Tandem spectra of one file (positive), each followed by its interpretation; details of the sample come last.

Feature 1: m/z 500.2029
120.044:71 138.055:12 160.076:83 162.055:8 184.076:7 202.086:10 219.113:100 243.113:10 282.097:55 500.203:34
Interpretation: [M+H]+ of C25H29N3O8; probably CC(=O)NCCc1c[nH]c2ccc(OC3OC(COC(=O)c4ccccc4N)C(O)C(O)C3O)cc12 or a near isomer. Likely class: Organooxygen compounds. Confidence 0.80. RT = 8.2 min.
Peak assignments: 120.044 = C7H6NO+; 138.055 = C7H8NO2+; 160.076 = C10H10NO+; 162.055 = C9H8NO2+; 184.076 = C12H10NO+; 202.086 = C12H12NO2+; 219.113 = C12H15N2O2+; 243.113 = C14H15N2O2+; 282.097 = C13H16NO6+; 500.203 = C25H30N3O8+ precursor
Candidates for C25H29N3O8 [M+H]+, with the chance of each: 80% CC(=O)NCCc1c[nH]c2ccc(OC3OC(COC(=O)c4ccccc4N)C(O)C(O)C3O)cc12; 20% not listed

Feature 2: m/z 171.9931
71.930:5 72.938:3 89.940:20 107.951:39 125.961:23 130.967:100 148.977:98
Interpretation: Reads as inorganic or metal-containing ion. Confidence 0.80. RT = 8.0 min

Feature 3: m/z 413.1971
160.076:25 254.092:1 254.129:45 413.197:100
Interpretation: C25H25N4O2+; most likely C25H24N4O2 as [M+H]+. No structure assigned. Confidence 0.76. RT = 8.0 min.
Peak assignments: 160.076 = C10H10NO+; 254.129 = C15H16N3O+; 413.197 = C25H25N4O2+ precursor
Candidates for C25H24N4O2 [M+H]+, with the chance of each: 10% CC(C)c1ccccc1-c1ncc2c(n1)N(Cc1ccc3c(c1)CN(C)C3=O)C(=O)C2; 4% N#CC(=CNc1ccc(N2CCCCC2)cc1)C(=O)Nc1cccc2c(O)cccc12; 86% not listed

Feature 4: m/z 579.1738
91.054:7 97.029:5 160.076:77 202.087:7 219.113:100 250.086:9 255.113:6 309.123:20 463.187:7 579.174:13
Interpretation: Fragments with one fitting formula: 91.054 C7H7+. Candidate ion formulas, none certain: C27H32ClN2O10+ (100% of fragment height). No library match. RT = 8.3 min

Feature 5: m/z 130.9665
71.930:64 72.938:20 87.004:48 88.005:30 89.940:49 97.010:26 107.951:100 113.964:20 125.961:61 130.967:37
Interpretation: Probably not a sample metabolite as such: iron adduct ion, FeC2H5NO2+. Confidence 0.97. RT = 8.3 min

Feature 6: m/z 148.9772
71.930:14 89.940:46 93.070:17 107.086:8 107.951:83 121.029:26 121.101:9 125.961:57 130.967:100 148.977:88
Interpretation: Probably not a sample metabolite as such: iron adduct ion, FeC2H7NO3+. Confidence 0.97. RT = 8.0 min

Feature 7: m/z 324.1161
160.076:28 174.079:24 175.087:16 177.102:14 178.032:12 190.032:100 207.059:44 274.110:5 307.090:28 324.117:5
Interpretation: Best ion formula, uncertain: C18H18N3OS+. Confidence 0.62. RT = 8.0 min.
Peak assignments: 160.076 = C10H10NO+; 174.079 = C10H10N2O+•; 175.087 = C10H11N2O+; 177.102 = C10H13N2O+; 178.032 = C9H8NOS+; 190.032 = C10H8NOS+; 207.059 = C10H11N2OS+; 307.090 = C18H15N2OS+; 324.117 = C18H18N3OS+ precursor

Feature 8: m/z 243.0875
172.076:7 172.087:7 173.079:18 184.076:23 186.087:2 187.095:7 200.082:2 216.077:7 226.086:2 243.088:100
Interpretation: Precursor loses HCN to 216.077, HNCO to 200.082. Fragments with one fitting formula: 172.087 C10H10N3+. No confident formula. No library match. RT = 8.2 min

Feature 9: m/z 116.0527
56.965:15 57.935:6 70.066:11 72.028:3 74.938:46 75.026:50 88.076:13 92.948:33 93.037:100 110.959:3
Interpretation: Best ion formula, uncertain: C5H10NS+. This spectrum alone may not be enough to confirm it. Much of the strong signal is not assigned to this ion. RT = 8.1 min

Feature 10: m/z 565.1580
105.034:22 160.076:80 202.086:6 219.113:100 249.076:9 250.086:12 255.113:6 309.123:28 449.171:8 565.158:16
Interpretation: Candidate ion formulas, none certain: C30H26N2NaO8+ (100% of fragment height); C26H30ClN2O10+ (100% of fragment height). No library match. RT = 8.1 min

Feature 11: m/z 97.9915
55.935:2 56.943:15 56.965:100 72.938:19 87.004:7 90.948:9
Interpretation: Reads as inorganic or metal-containing ion. Confidence 0.80. RT = 8.1 min

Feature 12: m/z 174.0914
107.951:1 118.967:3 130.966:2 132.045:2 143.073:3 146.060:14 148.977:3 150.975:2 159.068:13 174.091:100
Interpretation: C11H12NO+; most likely C11H11NO as [M+H]+. No structure assigned. Confidence 0.75. RT = 8.3 min.
Peak assignments: 132.045 = C8H6NO+; 143.073 = C10H9N+•; 146.060 = C9H8NO+; 159.068 = C10H9NO+•; 174.091 = C11H12NO+ precursor

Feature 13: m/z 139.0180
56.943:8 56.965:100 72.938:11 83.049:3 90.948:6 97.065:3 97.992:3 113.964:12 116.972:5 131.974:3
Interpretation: Reads as inorganic or metal-containing ion. Confidence 0.80. RT = 8.0 min

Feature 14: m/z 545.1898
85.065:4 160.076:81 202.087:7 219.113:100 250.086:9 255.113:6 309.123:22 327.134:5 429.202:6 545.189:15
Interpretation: Candidate ion formulas, none certain: C30H29N2O8+ (96% of fragment height). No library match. RT = 8.0 min

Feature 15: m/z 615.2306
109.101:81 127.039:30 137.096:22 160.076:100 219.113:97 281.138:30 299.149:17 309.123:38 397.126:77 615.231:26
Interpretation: Fragments with one fitting formula: 137.096 C9H13O+, 127.039 C6H7O3+, 109.101 C8H13+. Candidate ion formulas, none certain: C32H36N2NaO9+ (100% of fragment height). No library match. RT = 8.2 min

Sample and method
Organism: Caenorhabditis elegans
Acquired on: Q Exactive HF
Genotype: wild type
Method: positive mode, MS2 top10
Strain: N2 (wild type)
Material: worm body (endo-metabolome)
Title: Serotonin biosynthesis and metabolism in C. elegans
